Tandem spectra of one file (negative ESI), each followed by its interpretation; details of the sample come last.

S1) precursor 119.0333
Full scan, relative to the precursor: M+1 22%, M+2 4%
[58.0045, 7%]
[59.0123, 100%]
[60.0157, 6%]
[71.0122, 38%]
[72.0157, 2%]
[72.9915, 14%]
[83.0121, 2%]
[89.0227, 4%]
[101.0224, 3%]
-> The ion at 59.0123 would be the monomer if this is a proton-bound dimer. Neutral losses: C2H6O to 72.9915, C2H4O2 to 59.0123. RT 448 s. Collision energy 35.

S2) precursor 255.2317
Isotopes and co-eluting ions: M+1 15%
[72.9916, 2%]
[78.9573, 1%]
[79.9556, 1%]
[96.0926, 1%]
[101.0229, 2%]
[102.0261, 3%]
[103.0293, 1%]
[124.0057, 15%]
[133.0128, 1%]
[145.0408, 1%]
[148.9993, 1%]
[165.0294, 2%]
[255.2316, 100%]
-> Ion formula C16H31O2-; adduct and structure open. RT 454 s. Collision energy 35.

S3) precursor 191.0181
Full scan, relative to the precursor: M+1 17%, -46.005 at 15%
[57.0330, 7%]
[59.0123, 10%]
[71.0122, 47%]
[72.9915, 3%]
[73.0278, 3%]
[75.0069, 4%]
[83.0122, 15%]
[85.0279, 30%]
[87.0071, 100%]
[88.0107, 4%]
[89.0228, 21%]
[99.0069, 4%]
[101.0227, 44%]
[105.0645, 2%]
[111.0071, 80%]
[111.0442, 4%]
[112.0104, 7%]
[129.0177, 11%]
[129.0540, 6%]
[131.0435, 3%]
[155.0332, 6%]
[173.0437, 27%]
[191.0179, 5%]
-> Ion formula C6H7O7-; adduct and structure open. Much of the strong signal is not assigned to this ion. RT 457 s. Collision energy 35.

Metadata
Sample origin: Mus musculus
Mass spectrometer: Thermo Q Exactive Orbitrap
Study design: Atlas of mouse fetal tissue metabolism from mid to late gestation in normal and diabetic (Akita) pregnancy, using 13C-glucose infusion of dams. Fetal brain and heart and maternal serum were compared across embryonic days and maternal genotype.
Time: embryonic day 10
Health: normal pregnancy (euglycemic)
Treatment: 13C-glucose infusion of dam for 3 hours
Genotype: wild type dam
Material: maternal serum
Data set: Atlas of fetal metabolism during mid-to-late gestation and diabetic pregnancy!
